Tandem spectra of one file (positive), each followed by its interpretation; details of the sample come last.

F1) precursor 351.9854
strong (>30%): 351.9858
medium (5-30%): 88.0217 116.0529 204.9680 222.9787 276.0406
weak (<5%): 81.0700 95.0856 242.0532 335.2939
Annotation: Low-mass fragments fit 95.0856 C7H11+, 81.0700 C6H9+. It comes off at 5.0 min.

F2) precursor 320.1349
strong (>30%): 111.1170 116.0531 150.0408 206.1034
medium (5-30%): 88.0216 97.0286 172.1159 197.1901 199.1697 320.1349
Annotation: Tentative formulas, best first: C14H26NO3S2+ (97% of fragment height). The first would be C14H25NO3S2 as [M+H]+. Assuming C14H26NO3S2+: assigned ions: 206.1034 C9H20NS2+, 199.1697 C12H23O2+, 197.1901 C13H25O+, 172.1159 C9H18NS+, 150.0408 C5H12NS2+, 116.0531 C5H10NS+, 111.1170 C8H15+, 97.0286 C5H5O2+, 88.0216 C3H6NS+. It comes off at 5.0 min.

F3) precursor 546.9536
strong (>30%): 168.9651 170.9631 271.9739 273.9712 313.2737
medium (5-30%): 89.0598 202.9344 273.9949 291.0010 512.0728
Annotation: Likely inorganic or metal-containing ion. It comes off at 5.0 min.

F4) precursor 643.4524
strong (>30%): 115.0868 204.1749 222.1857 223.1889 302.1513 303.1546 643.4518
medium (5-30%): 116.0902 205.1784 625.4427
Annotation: Losses from the precursor: H2O to 625.4427. Low-mass fragments fit 115.0868 C5H11N2O+. It comes off at 5.1 min.

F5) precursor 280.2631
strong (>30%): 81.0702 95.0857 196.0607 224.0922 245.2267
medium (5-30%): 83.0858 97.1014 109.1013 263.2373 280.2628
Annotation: Ion formula probably C18H34NO+. May be an in-source fragment. It comes off at 5.1 min.
Annotated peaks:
81.0702: C6H9+
83.0858: C6H11+
95.0857: C7H11+
97.1014: C7H13+
109.1013: C8H13+
245.2267: C18H29+ loss of H2O + NH3
263.2373: C18H31O+ loss of NH3
280.2628: C18H34NO+ precursor

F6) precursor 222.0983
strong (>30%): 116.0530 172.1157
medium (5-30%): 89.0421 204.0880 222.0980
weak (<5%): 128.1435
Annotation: [M+H]+ of C9H19NOS2; best candidate, uncertain: hydroxy N,N-dibutylcarbamodithioate, CCCCN(CCCC)C(=S)SO. It comes off at 5.2 min.
Annotated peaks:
89.0421: C4H9S+
116.0530: C5H10NS+
128.1435: C8H18N+ loss of CH2OS2
172.1157: C9H18NS+ loss of H2OS
204.0880: C9H18NS2+ loss of H2O
222.0980: C9H20NOS2+ precursor
Structure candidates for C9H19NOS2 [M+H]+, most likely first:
hydroxy N,N-dibutylcarbamodithioate, CCCCN(CCCC)C(=S)SO (0.53)
not listed (0.47)

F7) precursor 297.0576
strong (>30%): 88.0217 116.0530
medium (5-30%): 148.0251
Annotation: Ion formula probably C9H17N2O5S2+. It comes off at 5.2 min.
Annotated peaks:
88.0217: C3H6NS+
116.0530: C5H10NS+

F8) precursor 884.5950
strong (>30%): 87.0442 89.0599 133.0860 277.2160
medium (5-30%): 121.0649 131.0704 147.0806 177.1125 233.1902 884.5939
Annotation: [M+NH4]+ of C44H82O16; best candidate, uncertain: CC(C)(C)CC(C)(C)c1ccc(OCCOCCOCCOCCOCCOCCOCCOCCOCCOCCOCCOCCOCCOCCOCCO)cc1. It comes off at 5.2 min.
Annotated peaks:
87.0442: C4H7O2+
89.0599: C4H9O2+
121.0649: C8H9O+
131.0704: C6H11O3+
133.0860: C6H13O3+
147.0806: C10H11O+
177.1125: C8H17O4+
233.1902: C16H25O+
277.2160: C18H29O2+
884.5939: C44H86NO16+ precursor
Structure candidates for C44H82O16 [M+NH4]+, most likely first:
CC(C)(C)CC(C)(C)c1ccc(OCCOCCOCCOCCOCCOCCOCCOCCOCCOCCOCCOCCOCCOCCOCCO)cc1 (0.56)
not listed (0.44)

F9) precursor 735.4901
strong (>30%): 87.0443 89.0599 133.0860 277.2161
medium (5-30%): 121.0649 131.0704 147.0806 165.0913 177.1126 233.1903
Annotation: [M+H]+ of C38H70O13; best candidate, uncertain: CC(C)(C)CC(C)(C)c1ccc(OCCOCCOCCOCCOCCOCCOCCOCCOCCOCCOCCOCCO)cc1. Class: Benzene and substituted derivatives. It comes off at 5.2 min.
Annotated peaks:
87.0443: C4H7O2+
89.0599: C4H9O2+
121.0649: C8H9O+
131.0704: C6H11O3+
133.0860: C6H13O3+
147.0806: C10H11O+
165.0913: C10H13O2+
177.1126: C8H17O4+
233.1903: C16H25O+
277.2161: C18H29O2+
Structure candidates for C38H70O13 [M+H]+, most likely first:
CC(C)(C)CC(C)(C)c1ccc(OCCOCCOCCOCCOCCOCCOCCOCCOCCOCCOCCOCCO)cc1 (0.51)
CCCCCCCCc1ccc(OCCOCCOCCOCCOCCOCCOCCOCCOCCOCCOCCOCCO)cc1 (0.06)
not listed (0.43)

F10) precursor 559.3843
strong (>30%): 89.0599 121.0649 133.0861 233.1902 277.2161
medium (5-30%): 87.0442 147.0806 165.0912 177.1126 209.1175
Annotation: Tentatively Anapoe-X-114, CC(C)(C)CC(C)(C)c1ccc(OCCOCCOCCOCCOCCOCCOCCOCCO)cc1 or a related isomer (C30H54O9, [M+H]+). Class: Benzene and substituted derivatives. It comes off at 5.2 min.
Annotated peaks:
87.0442: C4H7O2+
89.0599: C4H9O2+
121.0649: C8H9O+
133.0861: C6H13O3+
147.0806: C10H11O+
165.0912: C10H13O2+
177.1126: C8H17O4+
209.1175: C12H17O3+
233.1902: C16H25O+
277.2161: C18H29O2+
Structure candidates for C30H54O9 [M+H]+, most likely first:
Anapoe-X-114, CC(C)(C)CC(C)(C)c1ccc(OCCOCCOCCOCCOCCOCCOCCOCCO)cc1 (0.41)
not listed (0.59)

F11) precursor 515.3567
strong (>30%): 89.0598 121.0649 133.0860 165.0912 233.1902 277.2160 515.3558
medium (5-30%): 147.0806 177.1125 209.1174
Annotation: [M+H]+ of C28H50O8, probably CC(C)(C)CC(C)(C)c1ccc(OCCOCCOCCOCCOCCOCCOCCO)cc1. Class: Benzene and substituted derivatives. It comes off at 5.3 min.
Annotated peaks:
121.0649: C8H9O+
147.0806: C10H11O+
165.0912: C10H13O2+
209.1174: C12H17O3+
233.1902: C16H25O+
277.2160: C18H29O2+
515.3558: C28H51O8+ precursor
Structure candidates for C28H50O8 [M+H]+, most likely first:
CC(C)(C)CC(C)(C)c1ccc(OCCOCCOCCOCCOCCOCCOCCO)cc1 (0.70)
not listed (0.30)

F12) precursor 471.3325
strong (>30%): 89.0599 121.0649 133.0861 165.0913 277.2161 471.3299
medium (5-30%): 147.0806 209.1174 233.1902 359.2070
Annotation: [M+H]+ of C26H46O7, probably CC(C)(C)CC(C)(C)c1ccc(OCCOCCOCCOCCOCCOCCO)cc1. It comes off at 5.3 min.
Annotated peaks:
121.0649: C8H9O+
147.0806: C10H11O+
165.0913: C10H13O2+
209.1174: C12H17O3+
233.1902: C16H25O+
277.2161: C18H29O2+
359.2070: C18H31O7+
471.3299: C26H47O7+ precursor
Structure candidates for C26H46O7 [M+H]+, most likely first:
CC(C)(C)CC(C)(C)c1ccc(OCCOCCOCCOCCOCCOCCO)cc1 (0.71)
not listed (0.29)

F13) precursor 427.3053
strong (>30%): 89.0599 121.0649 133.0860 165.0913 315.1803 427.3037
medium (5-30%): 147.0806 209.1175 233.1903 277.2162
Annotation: [M+H]+ of C24H42O6; best candidate, uncertain: CC(C)(C)CC(C)(C)c1ccc(OCCOCCOCCOCCOCCO)cc1. Class: Benzene and substituted derivatives. It comes off at 5.3 min.
Annotated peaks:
121.0649: C8H9O+
147.0806: C10H11O+
165.0913: C10H13O2+
209.1175: C12H17O3+
233.1903: C16H25O+
277.2162: C18H29O2+
315.1803: C16H27O6+
427.3037: C24H43O6+ precursor
Structure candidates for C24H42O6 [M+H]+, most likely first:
CC(C)(C)CC(C)(C)c1ccc(OCCOCCOCCOCCOCCO)cc1 (0.69)
not listed (0.31)

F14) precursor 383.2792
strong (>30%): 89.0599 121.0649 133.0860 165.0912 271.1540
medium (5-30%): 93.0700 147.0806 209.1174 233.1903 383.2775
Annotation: [M+H]+ of C22H38O5, probably Triton X-45(n=4), CC(C)(C)CC(C)(C)c1ccc(OCCOCCOCCOCCO)cc1. Class: Benzene and substituted derivatives. It comes off at 5.3 min.
Annotated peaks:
93.0700: C7H9+
121.0649: C8H9O+
147.0806: C10H11O+
165.0912: C10H13O2+
209.1174: C12H17O3+
233.1903: C16H25O+
271.1540: C14H23O5+
383.2775: C22H39O5+ precursor
Structure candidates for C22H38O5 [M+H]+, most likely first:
Triton X-45(n=4), CC(C)(C)CC(C)(C)c1ccc(OCCOCCOCCOCCO)cc1 (0.76)
not listed (0.24)

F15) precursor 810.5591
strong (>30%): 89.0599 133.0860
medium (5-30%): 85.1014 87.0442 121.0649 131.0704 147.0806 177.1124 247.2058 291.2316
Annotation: Tentatively CCCCCCCCCc1ccc(OCCOCCOCCOCCOCCOCCOCCOCCOCCOCCOCCOCCOCCO)cc1 or a related isomer (C41H76O14, [M+NH4]+). Class: Phenol ethers. It comes off at 5.3 min.
Annotated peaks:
85.1014: C6H13+
87.0442: C4H7O2+
89.0599: C4H9O2+
121.0649: C8H9O+
131.0704: C6H11O3+
133.0860: C6H13O3+
147.0806: C10H11O+
177.1124: C8H17O4+
247.2058: C17H27O+
291.2316: C19H31O2+
Structure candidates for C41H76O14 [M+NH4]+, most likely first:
CCCCCCCCCc1ccc(OCCOCCOCCOCCOCCOCCOCCOCCOCCOCCOCCOCCOCCO)cc1 (0.23)
CCCCCCC(C)(C)c1ccc(OCCOCCOCCOCCOCCOCCOCCOCCOCCOCCOCCOCCOCCO)cc1 (0.05)
CCC(C)CCC(CC)c1ccc(OCCOCCOCCOCCOCCOCCOCCOCCOCCOCCOCCOCCOCCO)cc1 (0.05)
CCCCCC(C)(CC)c1ccc(OCCOCCOCCOCCOCCOCCOCCOCCOCCOCCOCCOCCOCCO)cc1 (0.03)
not listed (0.64)

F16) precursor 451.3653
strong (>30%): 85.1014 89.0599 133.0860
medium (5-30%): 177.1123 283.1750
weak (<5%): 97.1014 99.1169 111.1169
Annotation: Tentatively Hexaethylene glycol monododecyl ether, CCCCCCCCCCCCOCCOCCOCCOCCOCCOCCO or a related isomer (C24H50O7, [M+H]+). Class: Organooxygen compounds. It comes off at 5.4 min.
Annotated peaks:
85.1014: C6H13+
97.1014: C7H13+
99.1169: C7H15+
111.1169: C8H15+
283.1750: C12H27O7+
Structure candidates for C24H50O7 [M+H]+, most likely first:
Hexaethylene glycol monododecyl ether, CCCCCCCCCCCCOCCOCCOCCOCCOCCOCCO (0.57)
not listed (0.43)

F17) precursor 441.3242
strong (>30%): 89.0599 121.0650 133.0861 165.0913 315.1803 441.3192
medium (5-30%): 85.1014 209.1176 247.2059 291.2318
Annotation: Tentatively CCCCCCCCCc1ccc(OCCOCCOCCOCCOCCO)cc1 or a related isomer (C25H44O6, [M+H]+). Class: Benzene and substituted derivatives. It comes off at 5.4 min.
Annotated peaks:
85.1014: C6H13+
121.0650: C8H9O+
165.0913: C10H13O2+
209.1176: C12H17O3+
247.2059: C17H27O+
291.2318: C19H31O2+
315.1803: C16H27O6+
441.3192: C25H45O6+ precursor
Structure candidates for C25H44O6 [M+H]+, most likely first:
CCCCCCC(C)(C)c1ccc(OCCOCCOCCOCCOCCO)cc1 (0.23)
CCCCCCCCCc1ccc(OCCOCCOCCOCCOCCO)cc1 (0.22)
not listed (0.55)

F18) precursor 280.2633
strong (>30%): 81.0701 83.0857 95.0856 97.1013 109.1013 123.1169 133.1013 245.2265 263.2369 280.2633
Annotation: Tentatively the lipid FA 18:2 amide (C18H33NO, [M+H]+). It comes off at 5.5 min.
Annotated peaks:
81.0701: C6H9+
83.0857: C6H11+
95.0856: C7H11+
97.1013: C7H13+
109.1013: C8H13+
123.1169: C9H15+
133.1013: C10H13+
245.2265: C18H29+ loss of H2O + NH3
263.2369: C18H31O+ loss of NH3
280.2633: C18H34NO+ precursor

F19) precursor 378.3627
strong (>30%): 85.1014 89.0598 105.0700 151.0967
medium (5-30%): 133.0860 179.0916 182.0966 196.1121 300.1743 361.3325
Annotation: Low-mass fragments fit 105.0700 C8H9+, 89.0598 C4H9O2+, 85.1014 C6H13+. Commonly read as 89.0598 (polyethylene glycol unit), though other structures fit. It comes off at 5.7 min.

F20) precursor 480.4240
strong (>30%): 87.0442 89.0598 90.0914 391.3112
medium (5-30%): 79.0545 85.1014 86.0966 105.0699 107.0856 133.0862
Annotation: Ion formula probably C26H58NO6+. This scan alone may not settle the call. It comes off at 5.8 min.
Annotated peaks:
79.0545: C6H7+
85.1014: C6H13+
87.0442: C4H7O2+
105.0699: C8H9+
107.0856: C8H11+

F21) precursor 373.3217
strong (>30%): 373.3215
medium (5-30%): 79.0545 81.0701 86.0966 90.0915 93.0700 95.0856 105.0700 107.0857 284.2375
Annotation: Ion formula probably C24H41N2O+. It comes off at 5.8 min.
Annotated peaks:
79.0545: C6H7+
81.0701: C6H9+
86.0966: C5H12N+
90.0915: C4H12NO+
93.0700: C7H9+
95.0856: C7H11+
105.0700: C8H9+
107.0857: C8H11+
284.2375: C20H30N+ loss of C4H11NO
373.3215: C24H41N2O+ precursor

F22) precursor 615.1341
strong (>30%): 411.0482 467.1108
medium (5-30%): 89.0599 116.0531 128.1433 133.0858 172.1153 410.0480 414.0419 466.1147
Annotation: Low-mass fragments fit 128.1433 C8H18N+, 89.0599 C4H9O2+. Commonly read as 89.0599 (polyethylene glycol unit), though other structures fit. It comes off at 5.9 min.

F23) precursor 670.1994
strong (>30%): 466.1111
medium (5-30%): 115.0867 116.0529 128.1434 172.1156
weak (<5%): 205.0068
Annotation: Low-mass fragments fit 128.1434 C8H18N+, 115.0867 C5H11N2O+. It comes off at 5.9 min.

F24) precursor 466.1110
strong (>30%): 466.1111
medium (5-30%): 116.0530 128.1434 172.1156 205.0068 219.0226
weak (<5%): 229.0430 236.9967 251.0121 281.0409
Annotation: Tentative formulas, best first: C20H24N3O6S2+ (97% of fragment height). Low-mass fragments fit 128.1434 C8H18N+. It comes off at 5.9 min.

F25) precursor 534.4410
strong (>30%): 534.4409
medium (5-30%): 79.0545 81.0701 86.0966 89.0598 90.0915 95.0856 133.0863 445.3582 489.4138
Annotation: Low-mass fragments fit 133.0863 C6H13O3+, 95.0856 C7H11+, 90.0915 C4H12NO+, 89.0598 C4H9O2+, 86.0966 C5H12N+, 81.0701 C6H9+, 79.0545 C6H7+. Commonly read as 133.0863 (polyethylene glycol unit), 89.0598 (polyethylene glycol unit), 86.0966 (leucine or isoleucine immonium), though other structures fit. It comes off at 6.0 min.

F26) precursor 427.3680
strong (>30%): 90.0914 427.3660
medium (5-30%): 79.0545 81.0701 86.0966 91.0543 93.0700 95.0856 107.0855 338.2837
Annotation: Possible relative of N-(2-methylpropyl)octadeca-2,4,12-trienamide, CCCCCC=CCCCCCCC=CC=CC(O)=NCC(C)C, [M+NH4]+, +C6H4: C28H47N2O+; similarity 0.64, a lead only. Tentative formulas, best first: C28H47N2O+ (100% of fragment height). The first would be C28H46N2O as [M+H]+. Assuming C28H47N2O+: fragment formulas: 338.2837 C24H36N+, 107.0855 C8H11+, 95.0856 C7H11+, 93.0700 C7H9+, 91.0543 C7H7+, 90.0914 C4H12NO+, 86.0966 C5H12N+, 81.0701 C6H9+, 79.0545 C6H7+. It comes off at 6.0 min.

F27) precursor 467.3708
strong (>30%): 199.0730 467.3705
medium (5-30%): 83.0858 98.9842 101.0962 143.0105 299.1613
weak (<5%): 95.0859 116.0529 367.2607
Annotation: Ion formula C26H52NaO5+; adduct and structure open. This ion alone may not settle the call. It comes off at 6.0 min.

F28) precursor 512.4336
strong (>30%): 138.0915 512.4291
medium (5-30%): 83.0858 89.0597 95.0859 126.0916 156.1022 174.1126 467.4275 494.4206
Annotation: Ion formula probably C30H58NO5+. This scan alone may not settle the call. It comes off at 6.1 min.
Annotated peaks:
83.0858: C6H11+
95.0859: C7H11+
156.1022: C8H14NO2+
174.1126: C8H16NO3+
494.4206: C30H56NO4+ loss of H2O
512.4291: C30H58NO5+ precursor

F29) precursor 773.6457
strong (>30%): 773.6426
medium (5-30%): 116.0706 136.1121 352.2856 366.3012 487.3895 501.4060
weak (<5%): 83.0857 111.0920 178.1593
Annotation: Low-mass fragments fit 136.1121 C9H14N+, 116.0706 C5H10NO2+, 111.0920 C6H11N2+, 83.0857 C6H11+. It comes off at 6.1 min.

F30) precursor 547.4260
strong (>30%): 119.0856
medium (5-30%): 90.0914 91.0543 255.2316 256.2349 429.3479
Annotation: Ion formula probably C36H55N2O2+. It comes off at 6.1 min.
Annotated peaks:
90.0914: C4H12NO+
91.0543: C7H7+
119.0856: C9H11+
255.2316: C16H31O2+
429.3479: C27H45N2O2+

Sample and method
Organism or sample type: Amycolatopsis
Mass spectrometer: Q-Exactive
Preparation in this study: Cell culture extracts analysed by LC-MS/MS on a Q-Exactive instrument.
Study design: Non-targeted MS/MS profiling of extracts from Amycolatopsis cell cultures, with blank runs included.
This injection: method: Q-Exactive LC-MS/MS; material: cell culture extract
Data set: Amycolatopsis Extracts
